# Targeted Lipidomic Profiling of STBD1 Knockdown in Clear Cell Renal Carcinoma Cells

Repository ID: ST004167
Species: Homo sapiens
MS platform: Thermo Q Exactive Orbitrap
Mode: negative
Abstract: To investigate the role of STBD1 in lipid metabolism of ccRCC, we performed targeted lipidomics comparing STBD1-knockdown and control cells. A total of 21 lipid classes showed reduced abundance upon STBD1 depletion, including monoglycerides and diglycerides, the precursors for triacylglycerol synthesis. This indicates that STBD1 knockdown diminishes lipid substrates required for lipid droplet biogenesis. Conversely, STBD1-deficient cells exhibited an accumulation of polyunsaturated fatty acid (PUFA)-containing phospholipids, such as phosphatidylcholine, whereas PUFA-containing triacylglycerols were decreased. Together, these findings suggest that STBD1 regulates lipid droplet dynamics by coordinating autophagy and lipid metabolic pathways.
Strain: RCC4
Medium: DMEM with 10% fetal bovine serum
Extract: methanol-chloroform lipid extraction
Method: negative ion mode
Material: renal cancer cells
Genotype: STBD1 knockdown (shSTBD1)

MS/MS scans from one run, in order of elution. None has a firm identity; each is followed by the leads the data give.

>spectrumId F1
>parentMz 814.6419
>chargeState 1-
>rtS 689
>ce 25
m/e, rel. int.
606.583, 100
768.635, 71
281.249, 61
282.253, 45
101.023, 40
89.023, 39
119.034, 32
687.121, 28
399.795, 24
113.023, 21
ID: Ion formula C46H88NO10-; adduct and structure open.

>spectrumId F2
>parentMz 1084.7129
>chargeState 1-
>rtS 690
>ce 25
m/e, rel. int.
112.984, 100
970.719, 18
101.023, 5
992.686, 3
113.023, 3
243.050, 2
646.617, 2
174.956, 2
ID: Ion formula C56H103NNaO17-; adduct and structure open. Another ion of the same compound would help confirm this.

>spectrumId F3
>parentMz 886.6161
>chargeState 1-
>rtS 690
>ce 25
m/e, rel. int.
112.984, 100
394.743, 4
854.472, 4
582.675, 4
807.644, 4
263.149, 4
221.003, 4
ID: Ion formula probably C46H90NNaO11P-. Another ion of the same compound would help confirm this.

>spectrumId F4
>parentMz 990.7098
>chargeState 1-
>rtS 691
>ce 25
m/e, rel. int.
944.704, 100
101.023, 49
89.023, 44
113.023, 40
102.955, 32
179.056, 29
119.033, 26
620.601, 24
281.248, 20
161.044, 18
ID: Ion formula C53H100NO15-; adduct and structure open.

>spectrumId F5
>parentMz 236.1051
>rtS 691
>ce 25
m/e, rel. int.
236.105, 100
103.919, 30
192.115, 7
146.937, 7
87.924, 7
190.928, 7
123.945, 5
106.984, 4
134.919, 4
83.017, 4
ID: Likely inorganic or metal-containing ion. The spectrum may be mixed.

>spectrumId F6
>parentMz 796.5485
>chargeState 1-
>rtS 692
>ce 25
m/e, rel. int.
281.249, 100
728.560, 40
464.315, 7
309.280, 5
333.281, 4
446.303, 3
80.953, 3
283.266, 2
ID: Tentatively the lipid PE O-36:2 (C41H80NO7P, [M-H+HCOONa]-). Another ion of the same compound would help confirm this.
Annotated peaks: m/z 281.249 C18H33O2-; m/z 309.280 C20H37O2-; m/z 464.315 C23H47NO6P-; m/z 728.560 C41H79NO7P-

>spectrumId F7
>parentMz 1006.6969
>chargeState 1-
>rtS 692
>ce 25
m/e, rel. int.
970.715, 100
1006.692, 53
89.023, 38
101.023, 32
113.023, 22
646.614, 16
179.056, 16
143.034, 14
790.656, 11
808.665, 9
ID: Ion formula probably C54H101ClNO13-.

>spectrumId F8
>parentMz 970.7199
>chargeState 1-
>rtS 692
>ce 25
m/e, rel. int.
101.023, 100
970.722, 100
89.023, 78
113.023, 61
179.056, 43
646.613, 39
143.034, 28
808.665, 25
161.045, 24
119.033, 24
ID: Ion formula C54H100NO13-; adduct and structure open.
